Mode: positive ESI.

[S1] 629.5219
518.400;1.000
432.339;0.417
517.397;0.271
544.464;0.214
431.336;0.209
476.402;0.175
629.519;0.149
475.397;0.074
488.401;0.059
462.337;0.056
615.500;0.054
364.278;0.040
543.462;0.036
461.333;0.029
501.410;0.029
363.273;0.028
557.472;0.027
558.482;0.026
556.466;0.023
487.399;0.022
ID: Reads as inorganic or metal-containing ion. This scan alone may not settle the call. Confidence 0.78. Elutes at 2196 s.

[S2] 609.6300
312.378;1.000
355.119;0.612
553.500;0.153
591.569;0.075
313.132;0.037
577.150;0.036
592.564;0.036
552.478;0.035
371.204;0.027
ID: Reads as siloxane background ion. This scan alone may not settle the call. Confidence 0.93. Elutes at 2198 s.

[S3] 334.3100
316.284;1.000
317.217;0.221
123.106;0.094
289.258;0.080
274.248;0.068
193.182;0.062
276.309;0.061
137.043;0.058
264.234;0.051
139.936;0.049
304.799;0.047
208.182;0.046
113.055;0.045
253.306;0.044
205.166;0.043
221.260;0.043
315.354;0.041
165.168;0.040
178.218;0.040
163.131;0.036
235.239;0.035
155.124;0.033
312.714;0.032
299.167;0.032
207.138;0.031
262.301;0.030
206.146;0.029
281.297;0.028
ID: Best ion formula, uncertain: C22H40NO+. Elutes at 2203 s.

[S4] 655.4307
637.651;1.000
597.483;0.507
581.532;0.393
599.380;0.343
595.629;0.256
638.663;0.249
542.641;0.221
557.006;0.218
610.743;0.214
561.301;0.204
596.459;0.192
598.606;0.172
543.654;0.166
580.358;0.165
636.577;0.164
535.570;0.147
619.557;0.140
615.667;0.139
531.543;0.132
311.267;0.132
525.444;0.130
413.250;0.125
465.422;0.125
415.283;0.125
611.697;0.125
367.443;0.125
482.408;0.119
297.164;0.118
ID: Best ion formula, uncertain: C38H59N2O7+. Another ion of the same compound would help confirm this. Elutes at 2205 s.

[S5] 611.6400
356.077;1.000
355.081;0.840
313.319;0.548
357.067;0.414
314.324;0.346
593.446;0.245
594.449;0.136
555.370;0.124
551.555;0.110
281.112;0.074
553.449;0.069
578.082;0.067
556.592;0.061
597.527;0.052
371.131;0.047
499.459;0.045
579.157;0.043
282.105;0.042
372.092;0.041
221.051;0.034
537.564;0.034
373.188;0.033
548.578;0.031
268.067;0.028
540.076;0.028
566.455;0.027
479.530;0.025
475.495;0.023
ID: Reads as siloxane background ion. This scan alone may not settle the call. Confidence 0.93. Elutes at 2205 s.

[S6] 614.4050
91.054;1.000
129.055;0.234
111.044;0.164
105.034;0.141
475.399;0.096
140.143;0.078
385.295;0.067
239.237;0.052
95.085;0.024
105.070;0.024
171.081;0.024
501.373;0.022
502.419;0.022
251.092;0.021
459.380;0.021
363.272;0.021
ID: Likely formula C36H52O7 ([M+NH4]+, ion C36H56NO7+). Confidence 0.86. Elutes at 2206 s.
Ranked candidates for C36H52O7 [M+NH4]+: 0.18 CCCCCCCCCCCCCCCC(=O)OCC(O)C1OC(c2ccccc2)OC2COC(c3ccccc3)OC21; 0.10 CC(C)CCCCCCCCCCCCC(=O)OCC(O)C1OC(c2ccccc2)OC2COC(c3ccccc3)OC21; 0.72 something else

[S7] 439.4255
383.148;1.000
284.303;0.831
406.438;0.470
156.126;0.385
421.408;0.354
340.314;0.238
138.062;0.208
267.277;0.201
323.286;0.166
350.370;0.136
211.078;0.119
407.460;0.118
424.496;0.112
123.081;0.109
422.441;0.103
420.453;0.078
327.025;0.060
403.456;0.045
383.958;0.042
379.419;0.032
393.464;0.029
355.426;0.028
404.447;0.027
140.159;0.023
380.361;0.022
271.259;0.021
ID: Ion formula C27H55N2O2+; adduct and structure open. This scan alone may not settle the call. Some main peaks are unassigned, so the spectrum may be mixed. Elutes at 2207 s.

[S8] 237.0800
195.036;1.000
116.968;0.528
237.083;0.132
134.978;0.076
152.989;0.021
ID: Reads as calcium adduct ion (CaC8H21O3S+). Confidence 0.93. Elutes at 2207 s.

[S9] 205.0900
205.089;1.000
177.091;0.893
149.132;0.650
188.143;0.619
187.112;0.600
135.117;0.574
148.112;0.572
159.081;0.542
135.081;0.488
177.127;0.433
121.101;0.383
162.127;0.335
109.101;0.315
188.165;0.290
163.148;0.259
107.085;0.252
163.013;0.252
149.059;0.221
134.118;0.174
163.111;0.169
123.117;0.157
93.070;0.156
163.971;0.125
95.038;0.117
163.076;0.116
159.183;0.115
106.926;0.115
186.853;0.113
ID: By mass alone: 123.117 C9H15+, 109.101 C8H13+. Elutes at 2212 s.

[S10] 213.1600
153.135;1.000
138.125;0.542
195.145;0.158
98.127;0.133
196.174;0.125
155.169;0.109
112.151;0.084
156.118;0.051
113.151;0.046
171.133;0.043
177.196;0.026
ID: Ion formula C11H21N2O2+; adduct and structure open. This scan alone may not settle the call. Some main peaks are unassigned, so the spectrum may be mixed. Elutes at 2217 s.

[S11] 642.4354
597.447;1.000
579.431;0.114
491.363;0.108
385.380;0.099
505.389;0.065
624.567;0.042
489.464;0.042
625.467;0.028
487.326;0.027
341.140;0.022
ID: Ion formula C38H60NO7+; adduct and structure open. This scan alone may not settle the call. Some main peaks are unassigned, so the spectrum may be mixed. Elutes at 2223 s.

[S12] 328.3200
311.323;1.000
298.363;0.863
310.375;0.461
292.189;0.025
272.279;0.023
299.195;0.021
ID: Best ion formula, uncertain: C20H42NO2+. Elutes at 2225 s.

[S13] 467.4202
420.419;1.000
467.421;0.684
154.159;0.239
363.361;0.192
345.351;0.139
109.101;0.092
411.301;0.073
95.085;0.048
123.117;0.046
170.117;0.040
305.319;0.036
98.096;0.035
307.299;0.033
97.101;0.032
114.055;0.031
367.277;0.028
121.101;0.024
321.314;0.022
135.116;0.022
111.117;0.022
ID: Ranked ion formulas (unconfirmed): C28H55N2O3+ 0.62. Top candidate: [M+H]+ of C28H54N2O3. By mass alone: 154.159 C10H20N+, 109.101 C8H13+. Elutes at 2225 s.

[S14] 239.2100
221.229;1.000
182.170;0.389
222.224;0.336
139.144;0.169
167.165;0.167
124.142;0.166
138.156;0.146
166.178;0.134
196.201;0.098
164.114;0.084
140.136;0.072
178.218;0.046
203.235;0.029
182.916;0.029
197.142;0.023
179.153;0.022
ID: Best ion formula, uncertain: C14H27N2O+. This scan alone may not settle the call. Some main peaks are unassigned, so the spectrum may be mixed. Elutes at 2227 s.

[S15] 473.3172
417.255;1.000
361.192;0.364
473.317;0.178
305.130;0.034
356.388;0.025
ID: Likely formula C29H45O3P ([M+H]+, ion C29H46O3P+). Confidence 0.70. Elutes at 2228 s.
Ranked candidates for C29H45O3P [M+H]+: 0.30 CC(C)(C)c1ccc(OP(C)(=O)Oc2ccc(C(C)(C)C)cc2C(C)(C)C)c(C(C)(C)C)c1; 0.11 bis(2,4-ditert-butylphenyl) methyl phosphite, COP(Oc1ccc(C(C)(C)C)cc1C(C)(C)C)Oc1ccc(C(C)(C)C)cc1C(C)(C)C; 0.04 Cc1cc(C(C)(C)C)c(OP(O)Oc2ccc(C(C)(C)C)cc2C(C)(C)C)c(C(C)(C)C)c1; 0.03 Cc1cc(C(C)(C)C)cc(C(C)(C)C)c1OP(O)Oc1ccc(C(C)(C)C)cc1C(C)(C)C; 0.52 something else

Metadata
Species: Homo sapiens
MS platform: LTQ Orbitrap Velos
Study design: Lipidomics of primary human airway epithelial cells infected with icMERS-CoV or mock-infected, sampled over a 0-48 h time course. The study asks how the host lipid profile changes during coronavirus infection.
Time: 36 h
Material: primary human airway epithelial cells
Treatment: mock infection
Method: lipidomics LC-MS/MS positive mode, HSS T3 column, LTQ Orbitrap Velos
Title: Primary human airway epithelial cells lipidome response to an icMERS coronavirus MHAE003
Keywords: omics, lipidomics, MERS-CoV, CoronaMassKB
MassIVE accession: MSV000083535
